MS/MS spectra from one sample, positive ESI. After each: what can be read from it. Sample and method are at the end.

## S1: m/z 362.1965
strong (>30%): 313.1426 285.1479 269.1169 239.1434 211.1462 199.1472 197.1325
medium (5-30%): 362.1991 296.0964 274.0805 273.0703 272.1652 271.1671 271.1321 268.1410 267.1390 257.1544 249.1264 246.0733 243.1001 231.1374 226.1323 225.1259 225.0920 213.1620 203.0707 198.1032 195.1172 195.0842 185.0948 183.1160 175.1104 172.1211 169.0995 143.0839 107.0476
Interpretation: Likely calcium adduct ion: CaC16H34O6+. Retention 2.6 min.

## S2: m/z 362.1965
strong (>30%): 225.1255 [C16H17O+ (C4H11NO4 lost)] 223.1106 211.1480 [C16H19+ (C4H9NO5 lost)] 199.0748 [C13H11O2+ (C7H17NO3 lost)] 197.1321 [C15H17+ (C5H11NO5 lost)] 195.1191 193.1005 [C15H13+ (C5H15NO5 lost)] 182.1070 180.8932 180.0939 [C14H12+•] 171.0793 [C12H11O+ (C8H17NO4 lost)] 167.0837 155.0836 141.0698 [C11H9+] 129.0690 [C10H9+] 128.0224 119.0857 [C9H11+] 87.0434 [C4H7O2+] 81.0691 [C6H9+] 69.0684 42.0330 [C2H4N+] 41.0379 [C3H5+]
medium (5-30%): 224.1176 [C16H16O+•] 209.0947 208.0861 206.1088 199.1082 191.0849 [C15H11+ (C5H17NO5 lost)] 179.0836 177.0546 [C10H9O3+ (C10H19NO2 lost)] 169.0972 159.1141 142.0768 [C11H10+•] 115.0530 [C9H7+] 55.0541 [C4H7+] 55.0160
Interpretation: Ion C20H28NO5+, likely [M+H]+ of C20H27NO5; structure open. Retention 2.6 min.
Possible structures for C20H24O5 [M+NH4]+ (probability): CC(=O)CC(O)CC(=O)C1OC(=O)C(C)CC=CCc2ccccc21 (0.14); other (0.86)

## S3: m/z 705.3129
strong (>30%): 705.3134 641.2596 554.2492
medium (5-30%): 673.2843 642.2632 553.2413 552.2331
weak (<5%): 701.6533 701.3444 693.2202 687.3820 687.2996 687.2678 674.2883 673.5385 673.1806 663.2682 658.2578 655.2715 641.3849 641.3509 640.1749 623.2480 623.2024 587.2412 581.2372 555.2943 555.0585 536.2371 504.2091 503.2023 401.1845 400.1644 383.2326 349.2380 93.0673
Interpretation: Neutral losses: CH4O to 673.2843. Ranked ion formulas (unconfirmed): C38H49N4O5S2+ (score 0.25, explains 88%). Retention 2.4 min.

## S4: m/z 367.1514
strong (>30%): 266.2006 265.0245 251.1188 220.1119 140.9844 133.0628 [C7H10NaO+] 95.0855 [C7H11+] 79.0525 71.0849 [C5H11+] 61.0272 [C2H5O2+] 56.9644 43.0550 [C3H7+]
medium (5-30%): 151.0065 123.0794 [C8H11O+] 119.0856 [C9H11+] 70.0715 67.0531 [C5H7+] 57.0018
weak (<5%): 266.2460 265.1091 251.2003 133.1237 133.1075 131.0024 123.1374 95.1197 81.0113 67.0936 61.0634 [C3H9O+]
Interpretation: Best ion formula, uncertain: C20H24NaO5+. Retention 2.5 min.

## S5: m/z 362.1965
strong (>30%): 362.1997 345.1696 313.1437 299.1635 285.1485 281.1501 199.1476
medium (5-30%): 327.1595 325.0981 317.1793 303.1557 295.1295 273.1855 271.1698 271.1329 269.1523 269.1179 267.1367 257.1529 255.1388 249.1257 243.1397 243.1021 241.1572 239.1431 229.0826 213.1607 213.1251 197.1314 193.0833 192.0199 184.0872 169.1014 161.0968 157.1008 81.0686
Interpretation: Likely calcium adduct ion: CaC16H34O6+. Retention 2.5 min.

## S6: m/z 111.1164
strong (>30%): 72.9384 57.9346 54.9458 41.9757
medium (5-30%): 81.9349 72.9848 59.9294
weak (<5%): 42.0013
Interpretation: Best ion formula, uncertain: C8H15+. This scan alone may not settle the call. Much of the strong signal is not assigned to this ion. Retention 2.5 min.

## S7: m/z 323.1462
strong (>30%): 55.0166 [C3H3O+]
medium (5-30%): 193.0326 149.0991 113.0588 [C6H9O2+] 83.0494 [C5H7O+] 79.0528 [C6H7+] 69.0332 [C4H5O+]
weak (<5%): 253.0019 69.0678 55.0387
Interpretation: Best ion formula, uncertain: C15H24NaO6+. Retention 2.3 min.
Possible structures for C15H24O6 [M+Na]+ (probability): 2-[2-(2-prop-2-enoyloxypropoxy)propoxy]propyl prop-2-enoate, C=CC(=O)OCC(C)OCC(C)OCC(C)OC(=O)C=C (0.46); C=CC(=O)OCCOCC(C)(C)COCCOC(=O)C=C (0.05); C=CC(=O)OC(C)COCC(C)OCC(C)OC(=O)C=C (0.04); other (0.45)

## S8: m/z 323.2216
strong (>30%): 95.0486 [C6H7O+] 57.0332 [C3H5O+]
medium (5-30%): 157.0998 [C12H13+ (C7H18O4 lost)] 147.0797 [C10H11O+ (C9H20O3 lost)] 113.0597 [C6H9O2+] 109.0638 [C7H9O+] 107.0855 [C8H11+] 95.0852 [C7H11+] 95.0228 93.0700 [C7H9+] 91.0543 [C7H7+] 85.0647 [C5H9O+] 81.0692 [C6H9+] 79.0538 [C6H7+] 77.0379 [C6H5+] 69.0715 67.0533 [C5H7+] 65.0386 [C5H5+] 59.0492 [C3H7O+] 57.0702 [C4H9+] 55.0533 [C4H7+] 55.0170 [C3H3O+] 53.0379 [C4H5+] 43.0172 [C2H3O+]
weak (<5%): 245.0831 165.0878 159.1152 [C12H15+ (C7H16O4 lost)] 154.0759 131.0829 111.0791 110.0669 105.0682 97.9918 93.0320 83.0860 81.0330 [C5H5O+]
Interpretation: Ion C19H31O4+, likely [M+H]+ of C19H30O4; structure open. Retention 2.6 min.

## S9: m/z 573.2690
strong (>30%): 573.2706 [C32H37N4O6+ (precursor)] 555.2597 [C32H35N4O5+ (H2O lost)] 391.1880 390.1835 [C28H24NO+ (C4H13N3O5 lost)] 346.1910 [C22H24N3O+]
medium (5-30%): 556.5359 555.4017 544.2242 537.2473 [C32H33N4O4+ (2 H2O lost)] 529.2796 [C31H37N4O4+ (CO2 lost)] 523.2321 [C31H31N4O4+ (CH6O2 lost)] 511.2688 [C31H35N4O3+ (CH2O3 lost)] 437.1920 [C26H29O6+ (C6H8N4 lost)] 396.1948 [C27H26NO2+ (C5H11N3O4 lost)] 391.9451 386.1847 [C24H24N3O2+ (C8H13NO4 lost)] 376.1647 [C22H22N3O3+ (C10H15NO3 lost)] 347.1962 319.1644 [C17H23N2O4+] 285.2912 269.0912 [C15H13N2O3+] 253.1338 [C16H17N2O+] 169.0112 147.1140
weak (<5%): 559.1720 542.7602 529.7274 509.2195 [C30H29N4O4+ (C2H8O2 lost)] 505.2232 [C31H29N4O3+ (CH8O3 lost)] 469.2153 409.4588 391.1373 [C21H19N4O4+ (C11H18O2 lost)] 365.2328 362.1443 279.1544 235.0657 [C6H11N4O6+]
Interpretation: Ion C32H37N4O6+, likely [M+H]+ of C32H36N4O6; structure open. Retention 2.5 min.

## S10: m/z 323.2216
strong (>30%): 113.0592 [C6H9O2+] 95.0487 [C6H7O+] 85.0644 [C5H9O+] 57.0328 [C3H5O+]
medium (5-30%): 161.0970 149.0950 [C10H13O+ (C9H18O3 lost)] 145.1004 [C11H13+ (C8H18O4 lost)] 135.1141 135.0802 [C9H11O+ (C10H20O3 lost)] 133.1008 [C10H13+ (C9H18O4 lost)] 131.0836 121.1002 [C9H13+] 121.0643 [C8H9O+] 119.0844 [C9H11+] 109.0643 [C7H9O+] 105.0702 [C8H9+] 95.0844 [C7H11+] 93.0689 [C7H9+] 91.0534 [C7H7+] 81.0698 [C6H9+] 67.0537 [C5H7+] 55.0169 [C3H3O+]
weak (<5%): 297.1342 273.1829 [C18H25O2+ (CH6O2 lost)] 199.1467 171.1165 [C13H15+ (C6H16O4 lost)] 149.1303 143.0840 117.0689 107.0855 [C8H11+] 97.0642 [C6H9O+] 79.0530 73.0280 57.0691 55.0528 43.0163
Interpretation: A weak lead: FA 18:4;O2 methyl ester, C19H30O4, [M+H]+. Retention 2.6 min.

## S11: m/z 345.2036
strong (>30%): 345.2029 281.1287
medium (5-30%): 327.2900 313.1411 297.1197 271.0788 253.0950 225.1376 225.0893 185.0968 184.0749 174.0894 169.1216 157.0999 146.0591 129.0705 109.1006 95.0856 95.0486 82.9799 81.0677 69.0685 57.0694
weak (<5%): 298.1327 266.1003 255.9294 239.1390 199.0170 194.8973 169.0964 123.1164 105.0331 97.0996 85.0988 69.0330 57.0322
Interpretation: Best ion formula, uncertain: C19H30NaO4+. This ion alone may not settle the call. Retention 2.6 min.

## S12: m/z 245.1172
strong (>30%): 245.1157 [C15H17O3+ (precursor)] 171.1152 [C13H15+ (C2H2O3 lost)] 157.1003 [C12H13+ (C3H4O3 lost)] 156.0915
medium (5-30%): 227.1077 190.1286 189.1279 [C13H17O+ (C2O2 lost)] 184.0880 181.0996 [C14H13+ (CH2O2 + H2O lost)] 175.1109 [C12H15O+ (C3H2O2 lost)] 173.0969 171.0787 [C12H11O+ (C3H6O2 lost)] 159.1144 142.0771 133.1000 [C10H13+ (C5H4O3 lost)] 131.0850 [C10H11+ (C5H6O3 lost)] 108.0883 106.0714 105.0676 43.0172 [C2H3O+]
weak (<5%): 227.1963 217.1181 189.1872 173.1292 171.1804 165.0674 158.1064 158.0207 157.1634 156.1584 156.1249 155.0679 141.0690 [C11H9+ (C4H8O3 lost)] 134.1742 57.0337 43.0516
Interpretation: Ion C15H17O3+, likely [M+H]+ of C15H16O3; structure open. Retention 2.5 min.

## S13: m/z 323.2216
strong (>30%): 95.0487 [C6H7O+] 67.0539 [C5H7+] 57.0327 [C3H5O+]
medium (5-30%): 131.0847 [C10H11+ (C9H20O4 lost)] 113.0591 [C6H9O2+] 109.0635 [C7H9O+] 107.0850 [C8H11+] 107.0485 [C7H7O+] 93.0697 [C7H9+] 91.0530 [C7H7+] 85.0643 [C5H9O+] 81.0687 [C6H9+] 79.0531 [C6H7+] 69.0322 [C4H5O+] 57.0689 [C4H9+] 55.0538 [C4H7+] 55.0173 [C3H3O+] 51.0216 [C4H3+] 43.0175 [C2H3O+] 41.0379 [C3H5+]
weak (<5%): 161.0973 143.0849 [C11H11+ (C8H20O4 lost)] 141.0704 135.1157 121.0992 121.0638 119.0839 117.0677 94.0773 92.0559 83.0856 81.0334 [C5H5O+] 81.0022 77.0374 70.9809 68.0570
Interpretation: Ion C19H31O4+, likely [M+H]+ of C19H30O4; structure open. Retention 2.6 min.

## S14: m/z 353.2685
strong (>30%): 353.2683 [C21H37O4+ (precursor)] 261.2209 [C18H29O+ (C3H8O3 lost)] 243.2112 [C18H27+ (C3H10O4 lost)]
medium (5-30%): 335.2569 [C21H35O3+ (H2O lost)] 262.2242 173.1332 [C13H17+ (C8H20O4 lost)] 163.1479 [C12H19+ (C9H18O4 lost)] 159.1149 149.1321 [C11H17+] 123.1154 [C9H15+] 109.1016 [C8H13+] 107.0848 [C8H11+] 95.0848 [C7H11+] 81.0690 [C6H9+]
weak (<5%): 279.2310 261.3039 251.1619 243.1642 233.2267 187.1480 177.1640 165.1641 147.1160 137.1320 [C10H17+] 135.1157 133.0983 127.1105 121.1016 [C9H13+] 111.1167 111.0827 99.0805 85.0650 79.0544 [C6H7+] 67.0533 57.0690 43.0171
Interpretation: A weak lead: MG 18:3, C21H36O4, [M+H]+. Retention 2.4 min.

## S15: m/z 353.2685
strong (>30%): 117.0698 [C9H9+] 95.0862 [C7H11+] 81.0688 [C6H9+] 79.0535 [C6H7+] 67.0537 [C5H7+] 55.0531 [C4H7+]
medium (5-30%): 237.1597 237.0429 223.0954 215.0795 186.1000 166.9778 165.0530 [C9H9O3+ (C12H28O lost)] 149.1314 [C11H17+] 135.1162 [C10H15+] 133.1020 131.0844 [C10H11+] 123.1159 [C9H15+] 122.0419 121.1010 [C9H13+] 121.0648 [C8H9O+] 119.1497 119.0631 117.0888 109.1034 105.0711 77.0373 [C6H5+] 69.0691 [C5H9+] 66.0040 59.0479 [C3H7O+] 58.0638 57.0688 [C4H9+] 56.9637 43.0530 [C3H7+] 41.0374 [C3H5+]
weak (<5%): 173.0971
Interpretation: Likely the lipid MG 18:3 (C21H36O4, [M+H]+). Retention 2.5 min.

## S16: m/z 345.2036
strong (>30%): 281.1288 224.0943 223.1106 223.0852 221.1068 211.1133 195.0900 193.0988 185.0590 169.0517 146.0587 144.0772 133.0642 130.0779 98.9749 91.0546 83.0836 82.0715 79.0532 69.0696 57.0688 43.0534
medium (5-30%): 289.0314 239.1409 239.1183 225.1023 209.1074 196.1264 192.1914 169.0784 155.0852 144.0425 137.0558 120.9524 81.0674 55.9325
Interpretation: Low-mass fragments fit 155.0852 C12H11+, 91.0546 C7H7+, 69.0696 C5H9+, 57.0688 C4H9+, 43.0534 C3H7+. Possible markers: 91.0546 (benzyl or tropylium). Retention 2.6 min.

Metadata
Organism or sample type: Thapsia garganica
Preparation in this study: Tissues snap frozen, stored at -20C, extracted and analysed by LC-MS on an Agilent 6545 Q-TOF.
Title: Thapsia Chemical Defense
